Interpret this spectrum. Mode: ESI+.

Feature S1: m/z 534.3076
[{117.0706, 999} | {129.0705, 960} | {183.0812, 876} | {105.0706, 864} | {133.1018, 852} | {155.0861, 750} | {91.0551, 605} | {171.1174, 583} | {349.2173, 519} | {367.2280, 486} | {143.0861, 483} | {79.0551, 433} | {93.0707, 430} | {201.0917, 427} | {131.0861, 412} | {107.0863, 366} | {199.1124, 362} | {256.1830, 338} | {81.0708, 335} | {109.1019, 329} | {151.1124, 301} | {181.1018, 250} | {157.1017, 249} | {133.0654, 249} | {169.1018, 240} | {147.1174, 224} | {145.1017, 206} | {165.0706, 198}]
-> Ion C29H44NO8+, likely [M+NH4]+ of C29H40O8; structure open. (p = 0.79). Elutes at 7.2 min.
Peak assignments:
79.0551 C6H7+
81.0708 C6H9+
91.0551 C7H7+
93.0707 C7H9+
105.0706 C8H9+
107.0863 C8H11+
109.1019 C8H13+
117.0706 C9H9+
129.0705 C10H9+
131.0861 C10H11+
133.0654 C9H9O+
133.1018 C10H13+
143.0861 C11H11+
145.1017 C11H13+
147.1174 C11H15+
151.1124 C10H15O+
155.0861 C12H11+
157.1017 C12H13+
165.0706 C13H9+
169.1018 C13H13+
171.1174 C13H15+
181.1018 C14H13+
183.0812 C13H11O+
199.1124 C14H15O+
201.0917 C13H13O2+
256.1830 C18H24O+•
367.2280 C24H31O3+ (loss of C5H13NO5)

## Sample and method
Listed for the study as a whole: Epicoccum, Bacillus
Mass spectrometer: Q Exactive
Preparation in this study: Crude extracts of 1 L cultures grown for 1 week; analysed on a Q Exactive mass spectrometer.
Sample metadata: material: crude extract of culture; time: 1 week
Project: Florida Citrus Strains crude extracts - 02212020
